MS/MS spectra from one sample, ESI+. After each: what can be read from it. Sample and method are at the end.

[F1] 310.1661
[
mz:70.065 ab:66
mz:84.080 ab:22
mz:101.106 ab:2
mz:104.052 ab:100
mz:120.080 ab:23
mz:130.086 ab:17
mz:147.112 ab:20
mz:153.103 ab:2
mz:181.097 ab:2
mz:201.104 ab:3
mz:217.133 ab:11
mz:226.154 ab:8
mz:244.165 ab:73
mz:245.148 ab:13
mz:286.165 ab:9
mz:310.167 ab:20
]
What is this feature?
Small ions: 120.080 C8H10N+, 84.080 C5H10N+, 70.065 C4H8N+. Commonly read as 120.080 (phenylalanine immonium), 84.080 (lysine or pipecolate immonium), 70.065 (proline immonium), though other structures fit. No formula scored well. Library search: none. Retention time: 186 s.

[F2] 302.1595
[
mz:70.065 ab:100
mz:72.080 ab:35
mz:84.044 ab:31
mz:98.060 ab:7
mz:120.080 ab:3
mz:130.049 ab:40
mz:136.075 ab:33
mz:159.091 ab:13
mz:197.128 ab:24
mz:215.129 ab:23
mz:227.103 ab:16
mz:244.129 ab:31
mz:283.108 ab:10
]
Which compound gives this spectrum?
Small ions: 159.091 C10H11N2+, 130.049 C5H8NO3+, 98.060 C5H8NO+, 84.044 C4H6NO+, 72.080 C4H10N+, 70.065 C4H8N+. Commonly read as 84.044 (glutamate or glutamine fragment), 70.065 (proline immonium), though other structures fit. No formula scored well. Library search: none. Retention time: 190 s.

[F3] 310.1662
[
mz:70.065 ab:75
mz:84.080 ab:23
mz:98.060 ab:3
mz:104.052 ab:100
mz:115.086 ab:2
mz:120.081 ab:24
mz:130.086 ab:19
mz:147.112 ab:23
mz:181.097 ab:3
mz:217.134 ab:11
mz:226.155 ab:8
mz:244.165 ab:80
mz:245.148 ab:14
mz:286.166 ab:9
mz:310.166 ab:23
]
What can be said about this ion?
Small ions: 120.081 C8H10N+, 84.080 C5H10N+, 70.065 C4H8N+. Commonly read as 120.081 (phenylalanine immonium), 84.080 (lysine or pipecolate immonium), 70.065 (proline immonium), though other structures fit. Formula candidates: C13H28NO5S+ 0.09. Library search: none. Retention time: 187 s.

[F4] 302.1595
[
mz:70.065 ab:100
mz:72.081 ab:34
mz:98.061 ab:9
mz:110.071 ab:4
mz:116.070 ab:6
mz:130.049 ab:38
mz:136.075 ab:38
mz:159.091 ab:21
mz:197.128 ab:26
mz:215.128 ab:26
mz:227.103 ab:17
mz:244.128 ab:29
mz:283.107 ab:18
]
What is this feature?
Small ions: 159.091 C10H11N2+, 130.049 C5H8NO3+, 116.070 C5H10NO2+, 98.061 C5H8NO+, 72.081 C4H10N+, 70.065 C4H8N+. Commonly read as 159.091 (tryptophan immonium), 70.065 (proline immonium), though other structures fit. No formula scored well. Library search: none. Retention time: 191 s.

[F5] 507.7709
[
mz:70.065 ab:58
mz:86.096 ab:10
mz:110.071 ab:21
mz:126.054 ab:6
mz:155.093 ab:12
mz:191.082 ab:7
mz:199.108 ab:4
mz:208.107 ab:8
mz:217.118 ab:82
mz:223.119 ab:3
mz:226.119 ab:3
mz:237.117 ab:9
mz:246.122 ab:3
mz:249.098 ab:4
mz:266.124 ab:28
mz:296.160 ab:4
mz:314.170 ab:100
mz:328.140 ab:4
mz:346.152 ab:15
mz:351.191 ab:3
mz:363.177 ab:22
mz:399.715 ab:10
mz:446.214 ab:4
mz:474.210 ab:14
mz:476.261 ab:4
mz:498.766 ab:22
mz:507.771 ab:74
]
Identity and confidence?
Small ions: 110.071 C5H8N3+, 86.096 C5H12N+, 70.065 C4H8N+. Commonly read as 110.071 (histidine immonium), 70.065 (proline immonium), though other structures fit. No formula scored well. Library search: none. Retention time: 197 s.

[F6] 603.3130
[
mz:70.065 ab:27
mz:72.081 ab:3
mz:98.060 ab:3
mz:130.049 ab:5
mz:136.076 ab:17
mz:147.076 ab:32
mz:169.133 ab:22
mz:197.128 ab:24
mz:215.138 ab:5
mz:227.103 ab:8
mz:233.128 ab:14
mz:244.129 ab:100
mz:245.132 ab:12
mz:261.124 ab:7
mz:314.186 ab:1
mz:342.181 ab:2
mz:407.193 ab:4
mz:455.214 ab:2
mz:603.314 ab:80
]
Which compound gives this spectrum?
[M+H]+ of C29H42N6O8; probably CC(C)C(N)C(=O)N1CCCC1C(=O)NC(Cc1ccc(O)cc1)C(=O)N1CCCC1C(=O)NC(CCC(N)=O)C(=O)O or a near isomer. Class: Polypeptides. (p = 0.79). Retention time: 191 s.
Ranked candidates for C29H42N6O8 [M+H]+: CC(C)C(N)C(=O)N1CCCC1C(=O)NC(Cc1ccc(O)cc1)C(=O)N1CCCC1C(=O)NC(CCC(N)=O)C(=O)O 0.79; something else 0.21
Fragment ions: 70.065 C4H8N+; 130.049 C5H8NO3+; 136.076 C8H10NO+; 147.076 C5H11N2O3+; 169.133 C9H17N2O+; 197.128 C10H17N2O2+; 215.138 C10H19N2O3+; 233.128 C13H17N2O2+; 244.129 C10H18N3O4+; 261.124 C14H17N2O3+; 407.193 C19H27N4O6+; 603.314 C29H43N6O8+ (precursor)

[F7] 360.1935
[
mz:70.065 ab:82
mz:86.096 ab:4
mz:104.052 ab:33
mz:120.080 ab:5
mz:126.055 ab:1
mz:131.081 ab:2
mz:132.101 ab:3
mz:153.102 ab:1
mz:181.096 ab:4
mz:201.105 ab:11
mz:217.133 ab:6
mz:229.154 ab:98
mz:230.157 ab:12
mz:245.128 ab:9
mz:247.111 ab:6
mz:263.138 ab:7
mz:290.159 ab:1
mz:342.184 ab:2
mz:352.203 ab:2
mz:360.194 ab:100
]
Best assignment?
Ion C16H30N3O4S+, likely [M+H]+ of C16H29N3O4S; structure open. (p = 0.89). Retention time: 187 s.
Ranked candidates for C16H29N3O4S [M+H]+: Met-Pro-Leu, CSCCC(N)C(=O)N1CCCC1C(=O)NC(CC(C)C)C(=O)O 0.20; Met-Pro-Ile, CCC(C)C(NC(=O)C1CCCN1C(=O)C(N)CCSC)C(=O)O 0.17; something else 0.63
Fragment ions: 70.065 C4H8N+; 86.096 C5H12N+; 104.052 C4H10NS+; 120.080 C8H10N+; 181.096 C9H13N2O2+; 201.105 C9H17N2OS+; 217.133 C13H17N2O+; 229.154 C11H21N2O3+; 245.128 C14H17N2O2+; 247.111 C10H19N2O3S+; 263.138 C14H19N2O3+ (loss of C2H11NOS); 360.194 C16H30N3O4S+ (precursor)

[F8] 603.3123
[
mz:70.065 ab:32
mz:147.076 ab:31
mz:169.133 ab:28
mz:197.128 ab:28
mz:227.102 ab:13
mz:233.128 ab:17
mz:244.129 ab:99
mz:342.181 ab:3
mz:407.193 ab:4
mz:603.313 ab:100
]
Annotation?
[M+H]+ of C29H42N6O8; probably CC(C)C(N)C(=O)N1CCCC1C(=O)NC(Cc1ccc(O)cc1)C(=O)N1CCCC1C(=O)NC(CCC(N)=O)C(=O)O or a near isomer. (p = 0.78). Retention time: 195 s.
Ranked candidates for C29H42N6O8 [M+H]+: CC(C)C(N)C(=O)N1CCCC1C(=O)NC(Cc1ccc(O)cc1)C(=O)N1CCCC1C(=O)NC(CCC(N)=O)C(=O)O 0.78; something else 0.22
Fragment ions: 70.065 C4H8N+; 147.076 C5H11N2O3+; 169.133 C9H17N2O+; 197.128 C10H17N2O2+; 227.102 C10H15N2O4+; 233.128 C13H17N2O2+; 244.129 C10H18N3O4+; 603.313 C29H43N6O8+ (precursor)

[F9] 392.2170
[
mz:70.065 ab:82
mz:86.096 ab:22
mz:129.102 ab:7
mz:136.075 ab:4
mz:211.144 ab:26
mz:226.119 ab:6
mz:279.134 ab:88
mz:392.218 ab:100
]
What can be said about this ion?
Tentatively Ile-Pro-Tyr, CCC(C)C(N)C(=O)N1CCCC1C(=O)NC(Cc1ccc(O)cc1)C(=O)O or a related isomer (C20H29N3O5, [M+H]+). (p = 0.53). Retention time: 196 s.
Ranked candidates for C20H29N3O5 [M+H]+: Ile-Pro-Tyr, CCC(C)C(N)C(=O)N1CCCC1C(=O)NC(Cc1ccc(O)cc1)C(=O)O 0.29; Leu-Pro-Tyr, CC(C)CC(N)C(=O)N1CCCC1C(=O)NC(Cc1ccc(O)cc1)C(=O)O 0.15; something else 0.56
Fragment ions: 70.065 C4H8N+; 86.096 C5H12N+; 129.102 C6H13N2O+; 136.075 C8H10NO+; 211.144 C11H19N2O2+; 226.119 C10H16N3O3+; 279.134 C14H19N2O4+; 392.218 C20H30N3O5+ (precursor)

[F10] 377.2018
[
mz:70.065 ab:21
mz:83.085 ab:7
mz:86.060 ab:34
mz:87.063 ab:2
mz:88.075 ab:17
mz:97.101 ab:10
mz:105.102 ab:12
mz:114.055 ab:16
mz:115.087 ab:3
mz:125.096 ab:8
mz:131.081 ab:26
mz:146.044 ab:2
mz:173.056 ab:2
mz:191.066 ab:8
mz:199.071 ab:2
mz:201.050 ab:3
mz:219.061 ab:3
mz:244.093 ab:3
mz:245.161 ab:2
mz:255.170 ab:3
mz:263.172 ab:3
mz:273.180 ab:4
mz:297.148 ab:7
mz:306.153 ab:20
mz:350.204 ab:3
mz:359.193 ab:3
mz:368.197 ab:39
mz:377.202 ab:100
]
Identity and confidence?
Small ions: 131.081 C5H11N2O2+, 115.087 C5H11N2O+, 114.055 C5H8NO2+, 105.102 C4H13N2O+, 97.101 C7H13+, 88.075 C4H10NO+, 86.060 C4H8NO+, 83.085 C6H11+, 70.065 C4H8N+. Commonly read as 70.065 (proline immonium), though other structures fit. No formula scored well. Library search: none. Retention time: 195 s.

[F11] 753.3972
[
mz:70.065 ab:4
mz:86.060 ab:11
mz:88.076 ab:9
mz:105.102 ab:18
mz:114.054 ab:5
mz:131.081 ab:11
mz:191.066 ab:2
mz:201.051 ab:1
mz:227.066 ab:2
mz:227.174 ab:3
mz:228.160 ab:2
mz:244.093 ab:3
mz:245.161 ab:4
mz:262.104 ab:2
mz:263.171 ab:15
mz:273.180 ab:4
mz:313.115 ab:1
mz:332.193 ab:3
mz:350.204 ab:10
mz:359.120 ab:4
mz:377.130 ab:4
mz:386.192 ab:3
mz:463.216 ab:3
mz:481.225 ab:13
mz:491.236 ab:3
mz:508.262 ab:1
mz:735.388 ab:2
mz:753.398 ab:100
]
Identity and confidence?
Losses from the precursor: H2O to 735.388. Small ions: 131.081 C5H11N2O2+, 114.054 C5H8NO2+, 105.102 C4H13N2O+, 88.076 C4H10NO+, 86.060 C4H8NO+, 70.065 C4H8N+. Commonly read as 70.065 (proline immonium), though other structures fit. Formula candidates: C34H61N2O16+ 0.10. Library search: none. Retention time: 196 s.

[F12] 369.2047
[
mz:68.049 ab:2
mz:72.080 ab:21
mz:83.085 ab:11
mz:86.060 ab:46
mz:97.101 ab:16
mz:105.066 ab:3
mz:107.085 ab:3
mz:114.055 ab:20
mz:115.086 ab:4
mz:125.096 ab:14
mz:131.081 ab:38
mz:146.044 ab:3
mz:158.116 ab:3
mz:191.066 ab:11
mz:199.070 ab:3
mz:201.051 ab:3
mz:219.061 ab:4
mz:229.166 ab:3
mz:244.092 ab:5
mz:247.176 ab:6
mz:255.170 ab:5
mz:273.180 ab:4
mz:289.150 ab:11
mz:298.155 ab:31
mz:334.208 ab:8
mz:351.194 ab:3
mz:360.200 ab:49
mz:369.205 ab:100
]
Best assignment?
Small ions: 131.081 C5H11N2O2+, 125.096 C8H13O+, 115.086 C5H11N2O+, 114.055 C5H8NO2+, 107.085 C8H11+, 97.101 C7H13+, 86.060 C4H8NO+, 83.085 C6H11+, 72.080 C4H10N+. No formula scored well. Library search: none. Retention time: 187 s.

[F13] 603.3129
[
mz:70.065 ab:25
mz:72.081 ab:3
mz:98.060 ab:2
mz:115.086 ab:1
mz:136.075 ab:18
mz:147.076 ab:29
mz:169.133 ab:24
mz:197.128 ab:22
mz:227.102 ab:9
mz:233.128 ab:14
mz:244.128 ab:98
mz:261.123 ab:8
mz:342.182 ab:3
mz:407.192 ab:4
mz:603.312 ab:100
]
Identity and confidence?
[M+H]+ of C29H42N6O8; probably CC(C)C(N)C(=O)N1CCCC1C(=O)NC(Cc1ccc(O)cc1)C(=O)N1CCCC1C(=O)NC(CCC(N)=O)C(=O)O or a near isomer. Class: Polypeptides. (p = 0.79). Retention time: 193 s.
Ranked candidates for C29H42N6O8 [M+H]+: CC(C)C(N)C(=O)N1CCCC1C(=O)NC(Cc1ccc(O)cc1)C(=O)N1CCCC1C(=O)NC(CCC(N)=O)C(=O)O 0.79; something else 0.21
Fragment ions: 70.065 C4H8N+; 136.075 C8H10NO+; 147.076 C5H11N2O3+; 169.133 C9H17N2O+; 197.128 C10H17N2O2+; 227.102 C10H15N2O4+; 233.128 C13H17N2O2+; 244.128 C10H18N3O4+; 261.123 C14H17N2O3+; 407.192 C19H27N4O6+; 603.312 C29H43N6O8+ (precursor)

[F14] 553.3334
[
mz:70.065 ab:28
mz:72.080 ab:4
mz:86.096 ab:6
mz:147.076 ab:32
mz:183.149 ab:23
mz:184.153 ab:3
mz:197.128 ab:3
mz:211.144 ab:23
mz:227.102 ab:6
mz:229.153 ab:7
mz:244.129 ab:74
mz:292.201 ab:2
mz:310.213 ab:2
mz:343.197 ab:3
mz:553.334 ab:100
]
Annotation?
Tentatively CC(C)CC(N)C(=O)N1CCCC1C(=O)NC(C(=O)N1CCCC1C(=O)NC(CCC(N)=O)C(=O)O)C(C)C or a related isomer (C26H44N6O7, [M+H]+). (p = 0.54). Retention time: 194 s.
Ranked candidates for C26H44N6O7 [M+H]+: CC(C)CC(N)C(=O)N1CCCC1C(=O)NC(C(=O)N1CCCC1C(=O)NC(CCC(N)=O)C(=O)O)C(C)C 0.54; something else 0.46
Fragment ions: 70.065 C4H8N+; 72.080 C4H10N+; 86.096 C5H12N+; 147.076 C5H11N2O3+; 211.144 C11H19N2O2+; 229.153 C11H21N2O3+; 244.129 C10H18N3O4+; 343.197 C15H27N4O5+; 553.334 C26H45N6O7+ (precursor)

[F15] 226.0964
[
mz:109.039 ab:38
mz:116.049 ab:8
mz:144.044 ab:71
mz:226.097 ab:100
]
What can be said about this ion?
Ion C13H12N3O+, likely [M+H]+ of C13H11N3O; structure open. (p = 0.90). Retention time: 196 s.
Ranked candidates for C13H11N3O [M+H]+: 1H-indol-3-yl-(1-methylimidazol-2-yl)methanone, Cn1ccnc1C(=O)c1c[nH]c2ccccc12 0.19; Cn1cncc1-c1ccc2c(O)cccc2n1 (in silico) 0.03; something else 0.78
Fragment ions: 109.039 C5H5N2O+; 116.049 C8H6N+; 144.044 C9H6NO+ (loss of C4H6N2); 226.097 C13H12N3O+ (precursor)

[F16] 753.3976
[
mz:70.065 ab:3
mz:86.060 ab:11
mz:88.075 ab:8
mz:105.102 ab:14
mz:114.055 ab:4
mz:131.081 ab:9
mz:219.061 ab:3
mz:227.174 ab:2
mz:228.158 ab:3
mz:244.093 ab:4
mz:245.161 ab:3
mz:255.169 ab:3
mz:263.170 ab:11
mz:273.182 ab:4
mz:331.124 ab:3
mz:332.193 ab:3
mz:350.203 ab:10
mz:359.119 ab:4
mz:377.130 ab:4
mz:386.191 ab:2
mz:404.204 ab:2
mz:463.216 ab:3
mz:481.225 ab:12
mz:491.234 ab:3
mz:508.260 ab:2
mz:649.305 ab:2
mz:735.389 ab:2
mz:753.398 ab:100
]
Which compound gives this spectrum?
Losses from the precursor: H2O to 735.389. Small ions: 131.081 C5H11N2O2+, 114.055 C5H8NO2+, 105.102 C4H13N2O+, 88.075 C4H10NO+, 86.060 C4H8NO+, 70.065 C4H8N+. Commonly read as 70.065 (proline immonium), though other structures fit. No formula scored well. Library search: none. Retention time: 194 s.

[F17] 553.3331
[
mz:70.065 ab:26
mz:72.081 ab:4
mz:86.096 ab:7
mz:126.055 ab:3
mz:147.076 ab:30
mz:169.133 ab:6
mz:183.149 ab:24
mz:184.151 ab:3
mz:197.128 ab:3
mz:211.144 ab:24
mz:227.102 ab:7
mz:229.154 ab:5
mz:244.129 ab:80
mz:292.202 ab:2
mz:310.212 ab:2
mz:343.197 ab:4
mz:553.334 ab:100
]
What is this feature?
Tentatively CC(C)CC(N)C(=O)N1CCCC1C(=O)NC(C(=O)N1CCCC1C(=O)NC(CCC(N)=O)C(=O)O)C(C)C or a related isomer (C26H44N6O7, [M+H]+). (p = 0.54). Retention time: 195 s.
Ranked candidates for C26H44N6O7 [M+H]+: CC(C)CC(N)C(=O)N1CCCC1C(=O)NC(C(=O)N1CCCC1C(=O)NC(CCC(N)=O)C(=O)O)C(C)C 0.54; something else 0.46
Fragment ions: 70.065 C4H8N+; 72.081 C4H10N+; 86.096 C5H12N+; 147.076 C5H11N2O3+; 169.133 C9H17N2O+; 197.128 C10H17N2O2+; 211.144 C11H19N2O2+; 229.154 C11H21N2O3+; 244.129 C10H18N3O4+; 343.197 C15H27N4O5+; 553.334 C26H45N6O7+ (precursor)

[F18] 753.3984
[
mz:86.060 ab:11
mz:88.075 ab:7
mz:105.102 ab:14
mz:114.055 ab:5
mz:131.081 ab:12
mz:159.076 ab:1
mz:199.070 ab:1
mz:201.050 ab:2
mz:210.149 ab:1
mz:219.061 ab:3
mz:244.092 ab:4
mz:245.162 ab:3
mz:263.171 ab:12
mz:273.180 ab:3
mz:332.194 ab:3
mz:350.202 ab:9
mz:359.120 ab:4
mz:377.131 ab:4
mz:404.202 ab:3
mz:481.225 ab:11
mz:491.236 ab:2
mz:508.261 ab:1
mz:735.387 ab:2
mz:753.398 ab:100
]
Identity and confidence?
Losses from the precursor: H2O to 735.387. Small ions: 159.076 C6H11N2O3+, 131.081 C5H11N2O2+, 114.055 C5H8NO2+, 105.102 C4H13N2O+, 88.075 C4H10NO+, 86.060 C4H8NO+. Formula candidates: C34H61N2O16+ 0.18. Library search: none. Retention time: 188 s.

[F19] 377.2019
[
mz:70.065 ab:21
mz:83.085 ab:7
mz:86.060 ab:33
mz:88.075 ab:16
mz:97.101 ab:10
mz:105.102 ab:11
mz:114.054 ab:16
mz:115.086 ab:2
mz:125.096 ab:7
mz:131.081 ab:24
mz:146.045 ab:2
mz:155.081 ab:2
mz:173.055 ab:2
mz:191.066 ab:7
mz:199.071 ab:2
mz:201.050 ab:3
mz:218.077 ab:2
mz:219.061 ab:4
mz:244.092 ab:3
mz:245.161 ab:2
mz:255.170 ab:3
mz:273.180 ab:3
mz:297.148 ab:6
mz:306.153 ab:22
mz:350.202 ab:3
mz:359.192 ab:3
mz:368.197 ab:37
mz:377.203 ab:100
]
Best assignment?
Small ions: 173.055 C6H9N2O4+, 131.081 C5H11N2O2+, 115.086 C5H11N2O+, 114.054 C5H8NO2+, 105.102 C4H13N2O+, 97.101 C7H13+, 88.075 C4H10NO+, 86.060 C4H8NO+, 83.085 C6H11+, 70.065 C4H8N+. Commonly read as 70.065 (proline immonium), though other structures fit. No formula scored well. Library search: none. Retention time: 194 s.

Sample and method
Source: Burkholderia multivorans
Acquired on: impact II
Treatment: untreated control
Time: 48 h
Extract: solid-phase extraction
Strain: CF1
Medium: LB
Study: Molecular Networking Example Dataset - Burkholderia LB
